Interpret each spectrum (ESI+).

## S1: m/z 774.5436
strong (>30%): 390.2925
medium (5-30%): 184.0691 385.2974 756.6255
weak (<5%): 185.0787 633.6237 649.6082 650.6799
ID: The ion is C45H77NO7P+. Class: Glycerophospholipids. This scan alone may not settle the call. RT = 19.8 min

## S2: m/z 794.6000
strong (>30%): 184.0739 [C5H15NO4P+]
medium (5-30%): 146.9823 185.0774 611.5027 735.4961
weak (<5%): 125.0002 186.0781 589.5217
ID: Ion formula probably C46H85NO7P+. RT = 19.8 min

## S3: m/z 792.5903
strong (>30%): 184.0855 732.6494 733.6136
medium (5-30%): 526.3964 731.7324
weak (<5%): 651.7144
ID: Ion formula probably C46H83NO7P+. This scan alone may not settle the call. Some main peaks are unassigned, so the spectrum may be mixed. RT = 19.9 min

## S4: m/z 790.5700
strong (>30%): 607.5083 731.5007 [C41H73NaO7P+ (loss of C3H9N)]
medium (5-30%): 146.9823 [C2H5NaO4P+] 585.5258 608.5117 732.5048 790.5749 [C44H82NNaO7P+ (precursor)]
weak (<5%): 586.5294
ID: C44H82NNaO7P+; most likely C44H82NO7P as [M+Na]+. No structure assigned. RT = 19.9 min

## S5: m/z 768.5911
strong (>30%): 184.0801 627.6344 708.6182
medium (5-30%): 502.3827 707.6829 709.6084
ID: Ion formula probably C44H83NO7P+. RT = 20.2 min

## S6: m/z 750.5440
strong (>30%): 364.3093 390.3176 [C28H40N+]
medium (5-30%): 361.3389 387.3820 [C24H51O3+] 609.6129 732.6672
weak (<5%): 390.9207 721.3446
ID: Ion formula probably C43H77NO7P+. This scan alone may not settle the call. RT = 20.3 min

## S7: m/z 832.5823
strong (>30%): 146.9822 [C2H5NaO4P+] 649.5186
medium (5-30%): 341.3056 [C21H41O3+] 489.2394 [C25H39NaO6P+] 627.5363 773.5101 [C43H75NaO8P+ (loss of C3H9N)]
weak (<5%): 832.5778 [C46H84NNaO8P+ (precursor)]
ID: A weak lead: PC 38:4, C46H84NO8P, [M+Na]+. RT = 20.6 min

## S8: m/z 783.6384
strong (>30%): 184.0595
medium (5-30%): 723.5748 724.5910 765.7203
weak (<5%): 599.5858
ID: Ion formula probably C45H88N2O6P+. This scan alone may not settle the call. RT = 20.7 min

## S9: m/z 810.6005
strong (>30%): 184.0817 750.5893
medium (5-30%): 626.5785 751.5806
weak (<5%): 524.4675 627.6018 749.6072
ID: Ion formula probably C46H85NO8P+. This scan alone may not settle the call. RT = 20.8 min

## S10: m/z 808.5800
strong (>30%): 146.9823 [C2H5NaO4P+] 603.5363 625.5181 749.5114 [C41H75NaO8P+ (loss of C3H9N)] 808.5858 [C44H84NNaO8P+ (precursor)]
weak (<5%): 184.0739 465.2387
ID: Ion formula probably C44H84NNaO8P+. RT = 20.8 min

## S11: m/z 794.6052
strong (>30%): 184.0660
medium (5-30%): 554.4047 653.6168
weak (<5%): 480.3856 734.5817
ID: Ion formula probably C46H85NO7P+. RT = 21.0 min

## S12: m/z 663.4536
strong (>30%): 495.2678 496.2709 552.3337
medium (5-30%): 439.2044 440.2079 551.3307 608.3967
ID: [M+H]+ of C42H63O4P, probably Tris(2,4-di-tert-butylphenyl)phosphate, CC(C)(C)c1ccc(OP(=O)(Oc2ccc(C(C)(C)C)cc2C(C)(C)C)Oc2ccc(C(C)(C)C)cc2C(C)(C)C)c(C(C)(C)C)c1. RT = 21.1 min

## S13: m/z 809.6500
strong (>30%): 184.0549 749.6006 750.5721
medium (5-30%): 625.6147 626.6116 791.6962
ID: Ion formula probably C47H90N2O6P+. This scan alone may not settle the call. RT = 21.1 min

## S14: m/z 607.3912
strong (>30%): 495.2669 [C30H40O4P+]
medium (5-30%): 439.2041 [C26H32O4P+] 551.3302 [C34H48O4P+ (loss of C4H8)]
weak (<5%): 383.1414 607.3934 [C38H56O4P+ (precursor)]
ID: C38H56O4P+; most likely C38H55O4P as [M+H]+. No structure assigned. RT = 21.1 min.
Chance of each structure for C38H55O4P [M+H]+: CC(C)(C)c1ccc(OP(=O)(Oc2ccc(C(C)(C)C)cc2C(C)(C)C)Oc2ccc(C(C)(C)C)cc2C(C)(C)C)cc1 (in silico) 16%; (2-tert-butylphenyl) bis(2,4-ditert-butylphenyl) phosphate, CC(C)(C)c1ccc(OP(=O)(Oc2ccccc2C(C)(C)C)Oc2ccc(C(C)(C)C)cc2C(C)(C)C)c(C(C)(C)C)c1 4%; not listed 80%

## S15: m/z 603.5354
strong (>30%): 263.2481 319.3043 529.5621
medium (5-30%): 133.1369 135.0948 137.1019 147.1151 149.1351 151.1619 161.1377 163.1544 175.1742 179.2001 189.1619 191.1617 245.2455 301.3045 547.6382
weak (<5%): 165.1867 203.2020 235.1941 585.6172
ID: Ion formula probably C39H71O4+. RT = 21.2 min

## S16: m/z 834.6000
strong (>30%): 146.9824 [C2H5NaO4P+] 651.5342 775.5271 [C43H77NaO8P+ (loss of C3H9N)] 834.6021 [C46H86NNaO8P+ (precursor)]
medium (5-30%): 629.5525
weak (<5%): 491.2552
ID: Ion formula probably C46H86NNaO8P+. RT = 21.4 min

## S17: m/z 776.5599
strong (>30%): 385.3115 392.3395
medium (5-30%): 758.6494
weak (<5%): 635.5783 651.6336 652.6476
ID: The ion is C45H79NO7P+. This scan alone may not settle the call. RT = 21.4 min

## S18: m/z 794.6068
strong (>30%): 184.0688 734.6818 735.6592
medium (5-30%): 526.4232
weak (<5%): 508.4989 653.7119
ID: Ion formula probably C46H85NO7P+. This scan alone may not settle the call. RT = 21.6 min

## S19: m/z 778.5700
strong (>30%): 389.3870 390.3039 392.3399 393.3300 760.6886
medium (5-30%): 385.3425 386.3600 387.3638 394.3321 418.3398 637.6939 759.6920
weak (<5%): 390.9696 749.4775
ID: The ion is C45H81NO7P+. This scan alone may not settle the call. RT = 21.6 min

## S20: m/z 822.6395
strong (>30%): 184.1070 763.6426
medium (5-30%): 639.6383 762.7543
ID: Ion formula probably C48H89NO7P+. This scan alone may not settle the call. Some main peaks are unassigned, so the spectrum may be mixed. RT = 21.7 min

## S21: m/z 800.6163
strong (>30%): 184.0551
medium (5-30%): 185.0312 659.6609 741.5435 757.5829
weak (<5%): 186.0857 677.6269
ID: Ion formula probably C45H87NO8P+. This scan alone may not settle the call. Some main peaks are unassigned, so the spectrum may be mixed. RT = 21.8 min

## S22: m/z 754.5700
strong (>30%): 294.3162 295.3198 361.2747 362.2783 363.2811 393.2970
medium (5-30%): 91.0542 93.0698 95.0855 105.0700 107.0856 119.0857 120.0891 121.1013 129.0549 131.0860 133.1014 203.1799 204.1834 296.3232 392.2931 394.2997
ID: Fragments with one fitting formula: 133.1014 C10H13+, 131.0860 C10H11+, 121.1013 C9H13+, 119.0857 C9H11+, 107.0856 C8H11+, 105.0700 C8H9+, 95.0855 C7H11+, 93.0698 C7H9+, 91.0542 C7H7+. Possible markers: 91.0542 (benzyl or tropylium). RT = 21.8 min

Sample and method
Instrument: LTQ Velos ETD
Preparation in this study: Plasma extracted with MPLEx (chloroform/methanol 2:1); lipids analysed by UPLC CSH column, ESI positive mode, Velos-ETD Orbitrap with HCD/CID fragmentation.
Run type: pooled QC
Method: LC-MS/MS lipidomics, positive mode
Data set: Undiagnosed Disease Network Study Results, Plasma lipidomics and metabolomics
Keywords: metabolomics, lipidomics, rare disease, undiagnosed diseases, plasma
